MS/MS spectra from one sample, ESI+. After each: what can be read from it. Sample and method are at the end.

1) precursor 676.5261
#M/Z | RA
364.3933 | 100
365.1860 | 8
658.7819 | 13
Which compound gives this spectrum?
Tentative composition C37H75NO7P+. (p = 0.62). Eluted at 58.0 min.

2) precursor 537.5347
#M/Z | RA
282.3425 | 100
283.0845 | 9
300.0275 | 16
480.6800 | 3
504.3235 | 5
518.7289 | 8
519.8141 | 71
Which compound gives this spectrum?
Ion formula C34H69N2O2+; adduct and structure open. This scan alone may not settle the call. Some main peaks are unassigned, so the spectrum may be mixed. Eluted at 58.0 min.

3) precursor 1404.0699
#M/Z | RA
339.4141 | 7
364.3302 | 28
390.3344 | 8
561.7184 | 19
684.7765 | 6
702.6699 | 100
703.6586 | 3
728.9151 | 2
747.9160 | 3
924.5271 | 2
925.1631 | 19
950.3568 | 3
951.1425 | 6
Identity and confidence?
Tentative composition C78H153N2O14P2+. This ion alone may not settle the call. Some main peaks are unassigned, so the spectrum may be mixed. Eluted at 58.2 min.

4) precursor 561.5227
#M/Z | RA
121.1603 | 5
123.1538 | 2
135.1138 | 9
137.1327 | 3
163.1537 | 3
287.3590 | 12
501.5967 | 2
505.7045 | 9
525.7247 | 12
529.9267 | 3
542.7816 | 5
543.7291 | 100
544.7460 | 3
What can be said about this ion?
Tentative composition C37H69O3+. This scan alone may not settle the call. Some main peaks are unassigned, so the spectrum may be mixed. Eluted at 58.2 min.

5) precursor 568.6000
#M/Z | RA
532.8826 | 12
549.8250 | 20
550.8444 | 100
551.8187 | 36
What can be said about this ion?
Reads as inorganic or metal-containing ion. (p = 0.80). Eluted at 58.3 min.

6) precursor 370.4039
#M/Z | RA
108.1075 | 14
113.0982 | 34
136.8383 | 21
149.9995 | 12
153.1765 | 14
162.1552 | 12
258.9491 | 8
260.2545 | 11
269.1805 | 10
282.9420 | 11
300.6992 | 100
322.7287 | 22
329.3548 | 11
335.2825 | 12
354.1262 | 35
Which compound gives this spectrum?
Tentative composition C24H52NO+. This scan alone may not settle the call. Some main peaks are unassigned, so the spectrum may be mixed. Eluted at 58.3 min.

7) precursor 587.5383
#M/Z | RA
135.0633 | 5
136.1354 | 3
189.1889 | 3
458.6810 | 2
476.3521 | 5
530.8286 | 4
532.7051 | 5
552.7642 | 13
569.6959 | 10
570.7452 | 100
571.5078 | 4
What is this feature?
Tentative composition C39H71O3+. This scan alone may not settle the call. Some main peaks are unassigned, so the spectrum may be mixed. Eluted at 58.6 min.

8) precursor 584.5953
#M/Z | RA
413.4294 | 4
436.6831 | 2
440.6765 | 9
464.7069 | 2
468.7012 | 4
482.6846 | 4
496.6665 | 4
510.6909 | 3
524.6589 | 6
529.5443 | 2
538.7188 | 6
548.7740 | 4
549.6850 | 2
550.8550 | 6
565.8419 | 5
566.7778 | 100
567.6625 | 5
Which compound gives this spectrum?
Tentative composition C37H78NO3+. This scan alone may not settle the call. Some main peaks are unassigned, so the spectrum may be mixed. Eluted at 58.6 min.

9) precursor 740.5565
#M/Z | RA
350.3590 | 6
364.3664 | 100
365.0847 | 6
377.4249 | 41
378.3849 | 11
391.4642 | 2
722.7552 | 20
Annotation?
Tentative composition C42H79NO7P+. This scan alone may not settle the call. Eluted at 58.7 min.

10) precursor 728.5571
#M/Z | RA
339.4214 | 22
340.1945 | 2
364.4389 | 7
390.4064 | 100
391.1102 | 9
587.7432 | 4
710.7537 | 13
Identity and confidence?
Ion formula C41H79NO7P+; adduct and structure open. This scan alone may not settle the call. Eluted at 58.9 min.

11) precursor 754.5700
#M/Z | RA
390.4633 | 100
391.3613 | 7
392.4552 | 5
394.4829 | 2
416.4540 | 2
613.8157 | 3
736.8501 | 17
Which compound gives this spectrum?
Ion formula C43H81NO7P+; adduct and structure open. This scan alone may not settle the call. Some main peaks are unassigned, so the spectrum may be mixed. Eluted at 59.1 min.

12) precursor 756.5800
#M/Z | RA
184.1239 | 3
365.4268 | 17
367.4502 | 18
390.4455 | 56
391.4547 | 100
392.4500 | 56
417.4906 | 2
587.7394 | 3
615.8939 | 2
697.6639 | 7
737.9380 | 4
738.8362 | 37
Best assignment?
Tentative composition C43H81NO7P+. The selected precursor is its M+2 isotope peak. Eluted at 59.2 min.

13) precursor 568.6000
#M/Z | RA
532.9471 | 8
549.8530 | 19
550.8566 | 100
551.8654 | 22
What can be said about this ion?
Tentative composition C37H78NO2+. This scan alone may not settle the call. Eluted at 59.3 min.

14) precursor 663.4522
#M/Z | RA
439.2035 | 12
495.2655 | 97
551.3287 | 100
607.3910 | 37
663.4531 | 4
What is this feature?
Precursor loses C4H8 to 607.3910. [M+H]+ of C42H63O4P, probably Tris(2,4-di-tert-butylphenyl)phosphate, CC(C)(C)c1ccc(OP(=O)(Oc2ccc(C(C)(C)C)cc2C(C)(C)C)Oc2ccc(C(C)(C)C)cc2C(C)(C)C)c(C(C)(C)C)c1. Class: Organic phosphoric acids and derivatives. (p = 0.80). Eluted at 59.3 min.
Possible structures for C42H63O4P [M+H]+ (probability): Tris(2,4-di-tert-butylphenyl)phosphate, CC(C)(C)c1ccc(OP(=O)(Oc2ccc(C(C)(C)C)cc2C(C)(C)C)Oc2ccc(C(C)(C)C)cc2C(C)(C)C)c(C(C)(C)C)c1, p=80% | tris(3,5-ditert-butylphenyl) phosphate, CC(C)(C)c1cc(OP(=O)(Oc2cc(C(C)(C)C)cc(C(C)(C)C)c2)Oc2cc(C(C)(C)C)cc(C(C)(C)C)c2)cc(C(C)(C)C)c1, p=4% | something else, p=16%

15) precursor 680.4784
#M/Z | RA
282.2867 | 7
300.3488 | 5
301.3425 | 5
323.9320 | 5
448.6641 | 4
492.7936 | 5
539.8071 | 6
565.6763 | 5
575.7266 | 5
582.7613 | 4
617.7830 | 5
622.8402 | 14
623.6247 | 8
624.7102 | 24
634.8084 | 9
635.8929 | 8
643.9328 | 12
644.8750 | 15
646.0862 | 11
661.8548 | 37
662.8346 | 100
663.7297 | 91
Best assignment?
Tentative composition C42H67NO4P+. This ion alone may not settle the call. Some main peaks are unassigned, so the spectrum may be mixed. Eluted at 59.3 min.

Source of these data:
Species: Homo sapiens
Instrument: LTQ Orbitrap Velos
Method: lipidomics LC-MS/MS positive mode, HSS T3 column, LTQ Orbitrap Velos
Treatment: mock infection
Material: primary human airway epithelial cells
Time: 48 h
Data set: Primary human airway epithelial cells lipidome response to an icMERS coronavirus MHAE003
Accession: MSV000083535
